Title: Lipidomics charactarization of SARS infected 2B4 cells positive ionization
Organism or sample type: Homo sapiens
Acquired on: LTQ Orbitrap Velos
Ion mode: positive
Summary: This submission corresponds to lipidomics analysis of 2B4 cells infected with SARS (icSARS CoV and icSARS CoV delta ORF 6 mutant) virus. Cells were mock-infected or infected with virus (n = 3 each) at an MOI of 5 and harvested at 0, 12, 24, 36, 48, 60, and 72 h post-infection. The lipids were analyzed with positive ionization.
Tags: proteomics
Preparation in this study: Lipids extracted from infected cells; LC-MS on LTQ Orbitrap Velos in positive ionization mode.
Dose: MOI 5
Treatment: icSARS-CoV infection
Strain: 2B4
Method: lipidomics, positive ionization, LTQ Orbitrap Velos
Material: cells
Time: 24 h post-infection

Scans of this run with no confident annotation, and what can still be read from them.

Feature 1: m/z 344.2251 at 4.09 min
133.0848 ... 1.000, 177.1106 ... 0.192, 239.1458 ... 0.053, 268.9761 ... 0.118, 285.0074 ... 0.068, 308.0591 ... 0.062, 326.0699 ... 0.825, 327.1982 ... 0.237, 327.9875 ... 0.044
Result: heptaethylene glycol, OCCOCCOCCOCCOCCOCCOCCO; C14H30O8, [M+NH4]+. No standard was run. Class: Organooxygen compounds. A better scan would help confirm this.
Assigned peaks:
  327.1982 C14H31O8+ (NH3 lost)
  177.1106 C8H17O4+ from *CCOCCOCCOCCO
  133.0848 C6H13O3+ from *CCOCCOCCO
Ranked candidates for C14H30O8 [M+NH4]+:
  0.92 heptaethylene glycol, OCCOCCOCCOCCOCCOCCOCCO
  0.08 not listed

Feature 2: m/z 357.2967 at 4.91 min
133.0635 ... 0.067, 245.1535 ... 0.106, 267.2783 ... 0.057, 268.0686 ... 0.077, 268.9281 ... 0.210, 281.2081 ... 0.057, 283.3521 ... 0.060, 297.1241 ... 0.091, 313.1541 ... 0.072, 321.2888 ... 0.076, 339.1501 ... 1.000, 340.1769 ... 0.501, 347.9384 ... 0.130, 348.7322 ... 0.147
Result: Tentative composition C21H41O4+. A better scan would help confirm this. Some main peaks are unassigned, so the spectrum may be mixed.

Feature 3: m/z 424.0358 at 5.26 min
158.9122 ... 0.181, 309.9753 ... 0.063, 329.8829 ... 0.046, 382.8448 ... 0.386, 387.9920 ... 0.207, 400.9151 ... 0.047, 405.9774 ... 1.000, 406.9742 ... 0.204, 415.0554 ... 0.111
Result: Reads as inorganic or metal-containing ion.

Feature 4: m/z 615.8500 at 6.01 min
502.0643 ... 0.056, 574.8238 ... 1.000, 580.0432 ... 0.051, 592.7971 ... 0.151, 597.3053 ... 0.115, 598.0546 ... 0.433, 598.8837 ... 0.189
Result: Reads as inorganic or metal-containing ion. A better scan would help confirm this.

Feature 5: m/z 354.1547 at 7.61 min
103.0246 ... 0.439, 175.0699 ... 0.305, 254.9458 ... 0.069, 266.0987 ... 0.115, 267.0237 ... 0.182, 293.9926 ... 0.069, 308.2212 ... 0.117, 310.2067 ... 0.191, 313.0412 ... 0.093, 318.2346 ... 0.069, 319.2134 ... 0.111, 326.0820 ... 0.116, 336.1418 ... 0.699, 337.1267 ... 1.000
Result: No annotation.

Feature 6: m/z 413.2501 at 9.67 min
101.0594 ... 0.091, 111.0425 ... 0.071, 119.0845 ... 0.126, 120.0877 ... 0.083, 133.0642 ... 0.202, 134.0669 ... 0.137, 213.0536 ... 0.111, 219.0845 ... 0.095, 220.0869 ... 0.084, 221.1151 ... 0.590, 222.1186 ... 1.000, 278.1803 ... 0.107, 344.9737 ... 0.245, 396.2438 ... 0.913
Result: Tentative composition C22H37O7+. A better scan would help confirm this. Some main peaks are unassigned, so the spectrum may be mixed.

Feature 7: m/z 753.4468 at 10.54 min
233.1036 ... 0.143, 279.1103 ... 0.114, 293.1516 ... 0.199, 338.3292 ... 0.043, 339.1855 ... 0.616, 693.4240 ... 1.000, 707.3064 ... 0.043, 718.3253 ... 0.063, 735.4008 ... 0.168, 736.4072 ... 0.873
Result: Formula candidates: C39H65N2O12+ (75% of fragment height).

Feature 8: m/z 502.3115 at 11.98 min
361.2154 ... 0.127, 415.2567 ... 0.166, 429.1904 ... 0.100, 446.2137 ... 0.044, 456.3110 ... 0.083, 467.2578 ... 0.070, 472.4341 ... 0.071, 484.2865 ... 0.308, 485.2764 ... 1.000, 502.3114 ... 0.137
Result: Tentative composition C29H44NO6+. A better scan would help confirm this.

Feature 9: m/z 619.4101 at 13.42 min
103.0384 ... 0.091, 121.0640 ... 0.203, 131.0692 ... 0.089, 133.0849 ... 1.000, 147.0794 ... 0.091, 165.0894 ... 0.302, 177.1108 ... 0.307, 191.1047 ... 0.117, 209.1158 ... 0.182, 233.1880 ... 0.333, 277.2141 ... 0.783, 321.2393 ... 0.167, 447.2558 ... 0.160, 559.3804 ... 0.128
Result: Small ions: 133.0849 C6H13O3+, 131.0692 C6H11O3+, 121.0640 C8H9O+, 103.0384 C4H7O3+. Commonly read as 133.0849 (polyethylene glycol unit), though other structures fit. Formula candidates: C31H59N2O10+ (100% of fragment height).

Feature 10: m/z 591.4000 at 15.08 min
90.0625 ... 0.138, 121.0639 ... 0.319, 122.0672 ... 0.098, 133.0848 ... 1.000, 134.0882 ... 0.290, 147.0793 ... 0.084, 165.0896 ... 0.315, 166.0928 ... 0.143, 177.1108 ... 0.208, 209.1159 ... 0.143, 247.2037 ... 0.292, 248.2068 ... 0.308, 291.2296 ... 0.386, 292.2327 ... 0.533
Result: Small ions: 133.0848 C6H13O3+, 121.0639 C8H9O+. Commonly read as 133.0848 (polyethylene glycol unit), though other structures fit.

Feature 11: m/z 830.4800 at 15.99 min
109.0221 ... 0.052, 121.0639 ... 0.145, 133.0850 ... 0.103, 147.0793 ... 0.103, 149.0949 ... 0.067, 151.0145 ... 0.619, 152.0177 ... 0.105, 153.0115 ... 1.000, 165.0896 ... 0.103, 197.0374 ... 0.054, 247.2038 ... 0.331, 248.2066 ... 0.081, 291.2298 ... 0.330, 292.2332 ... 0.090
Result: Small ions: 149.0949 C10H13O+, 133.0850 C6H13O3+, 121.0639 C8H9O+.

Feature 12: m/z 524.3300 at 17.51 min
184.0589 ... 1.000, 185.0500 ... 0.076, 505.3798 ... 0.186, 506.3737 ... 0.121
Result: Formula candidates: C25H51NO8P+ (50% of fragment height).

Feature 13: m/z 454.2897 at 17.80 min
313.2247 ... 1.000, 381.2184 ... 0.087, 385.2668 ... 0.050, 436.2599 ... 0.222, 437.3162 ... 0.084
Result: Composition C21H45NO7P+; not identified further. A better scan would help confirm this.

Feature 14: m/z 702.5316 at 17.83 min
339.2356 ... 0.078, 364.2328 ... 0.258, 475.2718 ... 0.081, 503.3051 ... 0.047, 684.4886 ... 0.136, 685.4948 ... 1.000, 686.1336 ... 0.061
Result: Tentative composition C35H76NO12+. A better scan would help confirm this.

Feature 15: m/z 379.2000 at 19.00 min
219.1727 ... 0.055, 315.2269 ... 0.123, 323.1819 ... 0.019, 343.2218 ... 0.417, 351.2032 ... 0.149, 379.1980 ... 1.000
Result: Tentative composition C20H33ClNaO3+.
Assigned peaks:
  379.1980 C20H33ClNaO3+ (precursor)
  351.2032 C19H33ClNaO2+ (CO lost)
  343.2218 C20H32NaO3+ (HCl lost)
  315.2269 C19H32NaO2+ (CHClO lost)
  219.1727 C15H23O+
